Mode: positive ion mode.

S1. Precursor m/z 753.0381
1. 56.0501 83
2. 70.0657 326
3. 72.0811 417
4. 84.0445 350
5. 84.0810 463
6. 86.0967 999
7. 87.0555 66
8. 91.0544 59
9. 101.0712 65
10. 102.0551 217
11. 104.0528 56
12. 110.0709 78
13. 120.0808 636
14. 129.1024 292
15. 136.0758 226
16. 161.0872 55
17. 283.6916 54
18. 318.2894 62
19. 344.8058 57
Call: Unassigned. Retention 289 s.

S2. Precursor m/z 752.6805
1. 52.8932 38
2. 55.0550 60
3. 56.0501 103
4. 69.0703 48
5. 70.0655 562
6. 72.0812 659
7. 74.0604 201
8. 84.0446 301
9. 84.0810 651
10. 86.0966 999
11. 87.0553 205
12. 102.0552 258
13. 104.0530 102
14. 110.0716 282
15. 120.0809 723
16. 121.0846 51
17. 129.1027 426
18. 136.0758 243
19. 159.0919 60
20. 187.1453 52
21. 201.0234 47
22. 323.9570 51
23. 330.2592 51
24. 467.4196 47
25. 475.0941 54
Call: Unknown. Retention 265 s.

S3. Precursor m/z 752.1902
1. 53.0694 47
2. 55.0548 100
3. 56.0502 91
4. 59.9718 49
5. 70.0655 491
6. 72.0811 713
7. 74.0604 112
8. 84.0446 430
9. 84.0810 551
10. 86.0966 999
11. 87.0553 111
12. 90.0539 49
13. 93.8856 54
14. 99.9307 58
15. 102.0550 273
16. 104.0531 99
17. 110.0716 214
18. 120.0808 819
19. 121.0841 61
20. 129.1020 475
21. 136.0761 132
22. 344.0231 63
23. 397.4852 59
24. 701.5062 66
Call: Unassigned. Retention 263 s.

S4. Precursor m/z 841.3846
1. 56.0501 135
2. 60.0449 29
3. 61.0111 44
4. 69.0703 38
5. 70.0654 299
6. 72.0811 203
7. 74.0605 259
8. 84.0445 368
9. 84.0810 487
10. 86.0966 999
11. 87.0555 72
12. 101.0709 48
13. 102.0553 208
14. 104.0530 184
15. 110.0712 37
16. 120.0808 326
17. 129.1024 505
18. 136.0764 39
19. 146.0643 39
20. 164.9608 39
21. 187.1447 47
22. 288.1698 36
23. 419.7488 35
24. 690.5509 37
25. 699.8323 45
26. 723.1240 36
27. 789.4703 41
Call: Not annotated. Retention 248 s.

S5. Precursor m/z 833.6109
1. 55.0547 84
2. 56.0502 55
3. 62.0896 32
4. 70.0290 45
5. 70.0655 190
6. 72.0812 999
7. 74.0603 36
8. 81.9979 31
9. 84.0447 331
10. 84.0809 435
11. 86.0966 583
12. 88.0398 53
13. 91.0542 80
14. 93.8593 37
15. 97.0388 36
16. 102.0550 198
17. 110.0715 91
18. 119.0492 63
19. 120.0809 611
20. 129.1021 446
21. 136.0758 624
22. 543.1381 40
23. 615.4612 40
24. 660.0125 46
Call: No confident match or formula. Retention 261 s.

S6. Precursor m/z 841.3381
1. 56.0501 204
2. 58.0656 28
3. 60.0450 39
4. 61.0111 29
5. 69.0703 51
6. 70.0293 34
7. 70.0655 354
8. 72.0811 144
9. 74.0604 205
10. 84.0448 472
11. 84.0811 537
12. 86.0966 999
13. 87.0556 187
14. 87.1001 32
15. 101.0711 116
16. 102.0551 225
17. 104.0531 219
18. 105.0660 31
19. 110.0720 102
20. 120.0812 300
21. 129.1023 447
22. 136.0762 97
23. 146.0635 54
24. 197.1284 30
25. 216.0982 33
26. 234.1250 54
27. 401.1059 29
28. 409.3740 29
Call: No confident match or formula. Retention 246 s.

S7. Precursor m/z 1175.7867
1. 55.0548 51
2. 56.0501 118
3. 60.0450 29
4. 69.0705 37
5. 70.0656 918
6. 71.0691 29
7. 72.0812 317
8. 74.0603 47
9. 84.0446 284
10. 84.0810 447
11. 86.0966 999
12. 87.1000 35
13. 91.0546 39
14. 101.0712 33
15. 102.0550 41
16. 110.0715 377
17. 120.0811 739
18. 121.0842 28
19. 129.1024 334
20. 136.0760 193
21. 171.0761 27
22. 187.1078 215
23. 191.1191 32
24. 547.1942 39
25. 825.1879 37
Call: Unknown. Retention 257 s.

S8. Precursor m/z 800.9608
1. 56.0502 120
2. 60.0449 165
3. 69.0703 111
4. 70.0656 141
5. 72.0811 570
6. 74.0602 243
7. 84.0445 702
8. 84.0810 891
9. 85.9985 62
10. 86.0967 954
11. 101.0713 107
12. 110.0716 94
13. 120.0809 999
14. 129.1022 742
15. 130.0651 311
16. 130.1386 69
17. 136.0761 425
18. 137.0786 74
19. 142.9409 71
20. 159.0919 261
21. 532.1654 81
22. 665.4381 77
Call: Unassigned. Retention 233 s.

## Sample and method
This injection: blank or medium control
